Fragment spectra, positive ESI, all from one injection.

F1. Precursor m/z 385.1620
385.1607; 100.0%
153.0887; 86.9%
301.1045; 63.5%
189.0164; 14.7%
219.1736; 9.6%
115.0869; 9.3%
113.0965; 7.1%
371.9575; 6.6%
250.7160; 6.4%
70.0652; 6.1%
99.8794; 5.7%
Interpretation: Best ion formula, uncertain: C20H26NaO6+. Observed at 5.1 min.

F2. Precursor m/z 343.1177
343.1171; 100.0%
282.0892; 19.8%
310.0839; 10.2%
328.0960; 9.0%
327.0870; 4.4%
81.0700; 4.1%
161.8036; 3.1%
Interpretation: [M+H]+ of C19H18O6; a weak lead is Tetramethylkaempferol, COc1ccc(-c2oc3cc(OC)cc(OC)c3c(=O)c2OC)cc1 or something close to it. Likely class: Flavonoids. Observed at 5.2 min.

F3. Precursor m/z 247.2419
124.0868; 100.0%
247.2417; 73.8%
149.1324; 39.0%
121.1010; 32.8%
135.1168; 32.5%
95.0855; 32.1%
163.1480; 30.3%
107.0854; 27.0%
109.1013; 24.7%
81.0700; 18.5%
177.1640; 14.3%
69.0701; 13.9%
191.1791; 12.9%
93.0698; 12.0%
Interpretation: Precursor loses C4H8 to 191.1791. Peaks explained: 149.1324 C11H17+, 135.1168 C10H15+, 121.1010 C9H13+, 95.0855 C7H11+. The ion is C18H31+. Observed at 5.3 min.
Ranked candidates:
  octadeca-7,9,12-trien-6-ol, CCCCCC=CCC=CC=CC(O)CCCCC as [M+H-H2O]+, p=0.16
  octadeca-9,12,15-trien-8-ol, CCC=CCC=CCC=CC(O)CCCCCCC as [M+H-H2O]+, p=0.08
  octadeca-3,6,9,12-tetraene, CCC=CCC=CCC=CCC=CCCCCC as [M+H]+, p=0.06
  none of these, p=0.70

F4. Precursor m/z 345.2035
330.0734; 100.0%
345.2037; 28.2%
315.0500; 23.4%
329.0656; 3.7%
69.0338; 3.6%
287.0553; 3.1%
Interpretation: The ion is C19H30NaO4+. This scan alone may not settle the call. Observed at 5.4 min.

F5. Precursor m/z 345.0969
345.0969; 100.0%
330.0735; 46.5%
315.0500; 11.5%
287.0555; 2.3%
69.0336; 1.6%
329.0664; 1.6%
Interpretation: Main product ions: 315.0500 C16H11O7+, 287.0555 C15H11O6+. Tentatively Pachypodol, COc1cc(O)c2c(=O)c(OC)c(-c3ccc(O)c(OC)c3)oc2c1 (C18H16O7, [M+H]+). Likely class: Flavonoids. Observed at 5.4 min.
Ranked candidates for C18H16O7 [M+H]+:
  Pachypodol, COc1cc(O)c2c(=O)c(OC)c(-c3ccc(O)c(OC)c3)oc2c1, p=0.50
  Ayanin, COc1cc(O)c2c(=O)c(OC)c(-c3ccc(OC)c(O)c3)oc2c1, p=0.11
  none of these, p=0.39

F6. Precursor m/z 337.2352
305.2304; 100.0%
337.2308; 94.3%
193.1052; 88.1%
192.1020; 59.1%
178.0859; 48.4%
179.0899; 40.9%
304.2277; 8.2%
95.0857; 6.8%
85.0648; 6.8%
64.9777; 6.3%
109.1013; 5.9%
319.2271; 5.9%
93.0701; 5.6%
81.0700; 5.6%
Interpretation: Low-mass fragments fit 109.1013 C8H13+, 95.0857 C7H11+, 93.0701 C7H9+, 85.0648 C5H9O+, 81.0700 C6H9+. No formula scored well. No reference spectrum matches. Observed at 5.6 min.

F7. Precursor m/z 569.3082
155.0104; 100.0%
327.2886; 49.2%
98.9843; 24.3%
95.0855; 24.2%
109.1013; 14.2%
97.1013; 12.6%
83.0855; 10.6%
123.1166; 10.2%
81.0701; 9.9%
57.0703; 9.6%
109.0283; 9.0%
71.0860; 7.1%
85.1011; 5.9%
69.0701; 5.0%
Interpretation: Fragment formulas: 327.2886 C20H39O3+, 155.0104 C3H8O5P+. Probably LPI 17:0, C26H51O12P, as [M+H-H2O]+. Observed at 5.7 min.

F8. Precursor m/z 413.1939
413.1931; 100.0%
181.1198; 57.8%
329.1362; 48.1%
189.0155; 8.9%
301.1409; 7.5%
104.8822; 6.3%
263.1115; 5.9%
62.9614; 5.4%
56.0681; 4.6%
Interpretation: Best ion formula, uncertain: C22H30NaO6+. Observed at 5.7 min.

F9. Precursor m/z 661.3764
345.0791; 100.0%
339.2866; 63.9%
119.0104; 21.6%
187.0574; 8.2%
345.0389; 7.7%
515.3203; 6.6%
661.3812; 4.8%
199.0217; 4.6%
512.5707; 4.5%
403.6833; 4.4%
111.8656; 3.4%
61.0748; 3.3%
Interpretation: Ranked ion formulas (unconfirmed): C31H58NaO13+, score 0.65. If right, neutral C31H58O13, [M+Na]+. Under C31H58NaO13+: fragments: 345.0791 C12H18NaO10+, 339.2866 C19H40NaO3+. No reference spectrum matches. Observed at 5.8 min.

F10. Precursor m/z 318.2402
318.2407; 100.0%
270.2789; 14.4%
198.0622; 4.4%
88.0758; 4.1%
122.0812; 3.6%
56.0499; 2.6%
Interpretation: Best ion formula, uncertain: C18H33NNaO2+. This ion alone may not settle the call. Observed at 5.8 min.

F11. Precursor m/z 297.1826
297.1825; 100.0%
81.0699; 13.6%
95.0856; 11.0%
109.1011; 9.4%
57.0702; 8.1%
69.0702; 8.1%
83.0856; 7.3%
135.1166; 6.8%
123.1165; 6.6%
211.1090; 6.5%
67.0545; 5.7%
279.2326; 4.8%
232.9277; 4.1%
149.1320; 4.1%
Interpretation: Best ion formula, uncertain: C18H26NaO2+. This ion alone may not settle the call. Observed at 5.8 min.

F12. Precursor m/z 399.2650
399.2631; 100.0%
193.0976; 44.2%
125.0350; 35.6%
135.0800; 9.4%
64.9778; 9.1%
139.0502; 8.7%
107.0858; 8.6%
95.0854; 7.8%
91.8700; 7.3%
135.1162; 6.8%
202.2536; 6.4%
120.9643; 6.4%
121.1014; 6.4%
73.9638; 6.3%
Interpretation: Low-mass fragments fit 139.0502 C6H7N2O2+, 135.0800 C9H11O+, 125.0350 C5H5N2O2+, 121.1014 C9H13+, 107.0858 C8H11+, 95.0854 C7H11+. Ranked ion formulas (unconfirmed): C24H35N2O3+, score 0.14. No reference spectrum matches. Observed at 5.9 min.

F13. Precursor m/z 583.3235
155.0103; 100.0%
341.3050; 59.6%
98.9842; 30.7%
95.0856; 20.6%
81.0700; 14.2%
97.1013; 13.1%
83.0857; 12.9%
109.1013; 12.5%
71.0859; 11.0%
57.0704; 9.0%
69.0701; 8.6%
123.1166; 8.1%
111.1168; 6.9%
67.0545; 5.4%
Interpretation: Probably LPI 18:0, C27H53O12P, as [M+H-H2O]+. Observed at 6.0 min.

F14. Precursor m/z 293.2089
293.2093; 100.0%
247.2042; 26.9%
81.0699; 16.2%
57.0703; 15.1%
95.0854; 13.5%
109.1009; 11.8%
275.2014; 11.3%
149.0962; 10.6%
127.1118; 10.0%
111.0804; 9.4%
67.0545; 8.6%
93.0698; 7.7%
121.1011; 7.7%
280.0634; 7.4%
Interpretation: Precursor loses CH2O2 to 247.2042. Low-mass fragments fit 127.1118 C8H15O+, 111.0804 C7H11O+, 109.1009 C8H13+, 95.0854 C7H11+, 93.0698 C7H9+, 81.0699 C6H9+, 67.0545 C5H7+, 57.0703 C4H9+. No formula scored well. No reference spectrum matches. Observed at 6.3 min.

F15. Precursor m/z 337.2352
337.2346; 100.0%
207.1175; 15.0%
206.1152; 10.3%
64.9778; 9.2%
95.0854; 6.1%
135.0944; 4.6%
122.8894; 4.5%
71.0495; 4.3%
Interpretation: Best ion formula, uncertain: C18H34NaO4+. This ion alone may not settle the call. Observed at 6.4 min.

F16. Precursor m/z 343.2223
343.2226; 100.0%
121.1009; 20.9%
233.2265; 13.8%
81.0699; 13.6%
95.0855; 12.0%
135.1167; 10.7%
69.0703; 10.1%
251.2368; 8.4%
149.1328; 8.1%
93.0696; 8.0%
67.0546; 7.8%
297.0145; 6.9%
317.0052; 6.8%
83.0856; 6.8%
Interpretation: Low-mass fragments fit 149.1328 C11H17+, 135.1167 C10H15+, 121.1009 C9H13+, 95.0855 C7H11+, 93.0696 C7H9+, 81.0699 C6H9+, 69.0703 C5H9+, 67.0546 C5H7+. No formula scored well. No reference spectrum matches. Observed at 6.6 min.

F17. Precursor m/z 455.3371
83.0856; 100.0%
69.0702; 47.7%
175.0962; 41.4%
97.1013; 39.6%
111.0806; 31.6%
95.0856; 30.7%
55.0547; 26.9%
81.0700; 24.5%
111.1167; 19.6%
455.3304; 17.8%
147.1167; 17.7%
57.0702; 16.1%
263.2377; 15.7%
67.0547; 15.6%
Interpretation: Best ion formula, uncertain: C26H47O6+. This ion alone may not settle the call. Observed at 6.7 min.

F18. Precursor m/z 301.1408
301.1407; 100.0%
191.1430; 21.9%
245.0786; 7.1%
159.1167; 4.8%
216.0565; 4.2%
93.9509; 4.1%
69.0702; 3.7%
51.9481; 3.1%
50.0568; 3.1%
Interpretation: Precursor loses C4H8 to 245.0786. C16H22NaO4+; most likely C16H22O4 as [M+Na]+. No structure assigned. Observed at 6.7 min.
Ranked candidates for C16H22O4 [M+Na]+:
  Dibutyl phthalate, CCCCOC(=O)c1ccccc1C(=O)OCCCC, p=0.46
  none of these, p=0.54

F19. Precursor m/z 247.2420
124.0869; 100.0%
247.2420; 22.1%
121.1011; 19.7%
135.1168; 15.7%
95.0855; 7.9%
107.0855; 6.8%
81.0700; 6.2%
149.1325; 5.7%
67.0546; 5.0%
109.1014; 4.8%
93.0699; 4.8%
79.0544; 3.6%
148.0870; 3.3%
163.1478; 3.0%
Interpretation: The ion is C18H31+. Some main peaks are unassigned, so the spectrum may be mixed. Observed at 6.8 min.

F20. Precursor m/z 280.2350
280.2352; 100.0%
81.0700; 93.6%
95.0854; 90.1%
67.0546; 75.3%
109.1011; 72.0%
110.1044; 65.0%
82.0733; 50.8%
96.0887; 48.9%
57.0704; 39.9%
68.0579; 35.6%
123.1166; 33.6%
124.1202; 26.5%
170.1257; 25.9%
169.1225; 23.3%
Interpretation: The ion is C18H31O2+. Likely class: Fatty Acyls. What was isolated is the M+1 isotope of that ion. Observed at 6.8 min.

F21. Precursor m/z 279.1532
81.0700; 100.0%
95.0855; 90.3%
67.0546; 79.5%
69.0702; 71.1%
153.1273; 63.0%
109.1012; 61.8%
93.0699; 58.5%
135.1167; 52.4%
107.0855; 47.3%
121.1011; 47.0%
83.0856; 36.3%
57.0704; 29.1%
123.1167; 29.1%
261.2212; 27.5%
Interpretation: Low-mass fragments fit 153.1273 C10H17O+, 135.1167 C10H15+, 109.1012 C8H13+, 95.0855 C7H11+, 93.0699 C7H9+, 81.0700 C6H9+, 69.0702 C5H9+, 67.0546 C5H7+. Ranked ion formulas (unconfirmed): C15H23N2OS+, score 0.10. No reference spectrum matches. Observed at 6.9 min.

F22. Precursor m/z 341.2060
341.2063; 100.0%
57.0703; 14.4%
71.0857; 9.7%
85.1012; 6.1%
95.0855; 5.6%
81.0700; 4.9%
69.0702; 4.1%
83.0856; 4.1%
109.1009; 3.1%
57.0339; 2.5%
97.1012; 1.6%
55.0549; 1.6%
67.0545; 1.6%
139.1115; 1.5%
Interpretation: Low-mass fragments fit 109.1009 C8H13+, 95.0855 C7H11+, 85.1012 C6H13+, 83.0856 C6H11+, 81.0700 C6H9+, 71.0857 C5H11+, 69.0702 C5H9+, 57.0703 C4H9+. Ranked ion formulas (unconfirmed): C17H29N2O5+, score 0.38. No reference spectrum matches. Observed at 6.9 min.

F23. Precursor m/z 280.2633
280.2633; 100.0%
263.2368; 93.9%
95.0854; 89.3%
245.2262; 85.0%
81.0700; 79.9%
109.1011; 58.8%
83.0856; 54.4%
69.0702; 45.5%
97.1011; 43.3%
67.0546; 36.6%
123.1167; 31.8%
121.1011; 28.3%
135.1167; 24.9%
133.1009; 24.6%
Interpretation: Precursor loses NH3 to 263.2368, H2O + NH3 to 245.2262. Fragment formulas: 263.2368 C18H31O+, 245.2262 C18H29+, 109.1011 C8H13+, 95.0854 C7H11+, 83.0856 C6H11+, 81.0700 C6H9+. The ion is C18H34NO+. Likely class: Fatty Acyls. Observed at 7.3 min.

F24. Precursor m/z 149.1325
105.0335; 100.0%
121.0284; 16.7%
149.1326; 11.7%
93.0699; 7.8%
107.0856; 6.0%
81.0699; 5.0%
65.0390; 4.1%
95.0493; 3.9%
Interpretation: The ion is C11H17+. This scan alone may not settle the call. Observed at 7.9 min.

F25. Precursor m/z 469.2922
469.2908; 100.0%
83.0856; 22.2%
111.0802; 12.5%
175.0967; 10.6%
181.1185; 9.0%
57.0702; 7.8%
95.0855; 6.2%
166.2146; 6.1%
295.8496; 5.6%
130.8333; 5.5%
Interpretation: Low-mass fragments fit 111.0802 C7H11O+, 95.0855 C7H11+, 83.0856 C6H11+, 57.0702 C4H9+. No formula scored well. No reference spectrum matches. Observed at 8.3 min.

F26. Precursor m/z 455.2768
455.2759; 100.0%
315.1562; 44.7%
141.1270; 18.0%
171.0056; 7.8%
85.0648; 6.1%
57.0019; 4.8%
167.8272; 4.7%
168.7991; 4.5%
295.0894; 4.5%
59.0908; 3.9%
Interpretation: Main product ions: 315.1562 C17H24NaO4+, 141.1270 C9H17O+. Best ion formula, uncertain: C26H40NaO5+. Observed at 8.4 min.

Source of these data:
Source given for the study: environmental samples
MS platform: Q Exactive
Method: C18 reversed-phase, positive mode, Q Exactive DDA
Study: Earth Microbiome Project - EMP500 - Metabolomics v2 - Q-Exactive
